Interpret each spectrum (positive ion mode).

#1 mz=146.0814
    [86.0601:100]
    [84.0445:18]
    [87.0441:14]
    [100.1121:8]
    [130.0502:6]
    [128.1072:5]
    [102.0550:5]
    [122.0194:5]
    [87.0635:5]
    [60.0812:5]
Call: Likely 4-acetamidobutanoate, CC(=O)NCCCC(=O)O (C6H11NO3, [M+H]+). Likely class: Carboxylic acids and derivatives. Estimated probability 0.80. tR 0.4 min.
Annotated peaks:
60.0812 C3H10N+
84.0445 C4H6NO+
86.0601 C4H8NO+
87.0441 C4H7O2+
102.0550 C4H8NO2+
130.0502 C5H8NO3+
Ranked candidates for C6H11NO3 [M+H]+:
4-acetamidobutanoate, CC(=O)NCCCC(=O)O 80%
not listed 20%

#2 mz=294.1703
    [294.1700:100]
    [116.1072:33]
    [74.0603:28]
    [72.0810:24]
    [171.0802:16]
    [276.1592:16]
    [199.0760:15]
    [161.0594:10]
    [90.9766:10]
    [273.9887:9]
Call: Best ion formula, uncertain: C16H24NO4+. Estimated probability 0.80. tR 0.7 min.
Annotated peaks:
72.0810 C4H10N+
74.0603 C3H8NO+
116.1072 C6H14NO+
161.0594 C10H9O2+
199.0760 C13H11O2+
276.1592 C16H22NO3+
294.1700 C16H24NO4+ precursor

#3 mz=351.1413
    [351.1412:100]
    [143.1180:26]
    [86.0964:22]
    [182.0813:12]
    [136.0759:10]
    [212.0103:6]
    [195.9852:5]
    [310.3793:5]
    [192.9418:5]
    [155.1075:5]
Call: Ranked ion formulas (unconfirmed): C14H19N6O5+ 0.63. Top candidate: [M+H]+ of C14H18N6O5. If C14H19N6O5+: peaks explained: 182.0813 C9H12NO3+, 155.1075 C9H15O2+, 143.1180 C7H15N2O+, 136.0759 C8H10NO+, 86.0964 C5H12N+. tR 2.2 min.

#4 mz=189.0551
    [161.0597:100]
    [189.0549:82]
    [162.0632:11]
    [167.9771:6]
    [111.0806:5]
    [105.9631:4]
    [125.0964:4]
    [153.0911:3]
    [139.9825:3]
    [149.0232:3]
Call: Ion formula C11H9O3+; adduct and structure open. A better scan would help confirm this. Estimated probability 0.98. tR 3.3 min.
Annotated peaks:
161.0597 C10H9O2+
189.0549 C11H9O3+ precursor
Ranked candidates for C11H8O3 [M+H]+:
4-Methoxy-1,2-naphthoquinone, COC1=CC(=O)C(=O)c2ccccc21 17%
2-Methoxy-1,4-naphthoquinone, COC1=CC(=O)c2ccccc2C1=O 10%
not listed 73%

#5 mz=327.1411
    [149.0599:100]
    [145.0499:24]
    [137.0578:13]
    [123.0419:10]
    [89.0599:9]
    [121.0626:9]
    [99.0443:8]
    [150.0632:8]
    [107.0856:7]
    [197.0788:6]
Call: Best ion formula, uncertain: C14H24NaO7+. A better scan would help confirm this. Estimated probability 0.73. tR 3.7 min.
Annotated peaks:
89.0599 C4H9O2+
99.0443 C5H7O2+
107.0856 C8H11+
121.0626 C6H10NaO+
123.0419 C5H8NaO2+
137.0578 C6H10NaO2+
145.0499 C6H9O4+
149.0599 C9H9O2+
197.0788 C8H14NaO4+

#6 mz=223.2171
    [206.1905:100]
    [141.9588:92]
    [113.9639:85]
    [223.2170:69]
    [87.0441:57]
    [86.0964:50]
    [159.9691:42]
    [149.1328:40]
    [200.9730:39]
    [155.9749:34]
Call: Best ion formula, uncertain: C14H27N2+. Much of the strong signal is not assigned to this ion. tR 3.8 min.

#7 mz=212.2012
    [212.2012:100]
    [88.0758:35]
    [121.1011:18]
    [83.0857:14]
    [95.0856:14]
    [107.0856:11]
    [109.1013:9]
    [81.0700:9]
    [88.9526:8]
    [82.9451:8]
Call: Likely formula C13H25NO ([M+H]+, ion C13H26NO+). Estimated probability 0.74. tR 4.6 min.
Annotated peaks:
81.0700 C6H9+
83.0857 C6H11+
88.0758 C4H10NO+
95.0856 C7H11+
107.0856 C8H11+
109.1013 C8H13+
212.2012 C13H26NO+ precursor

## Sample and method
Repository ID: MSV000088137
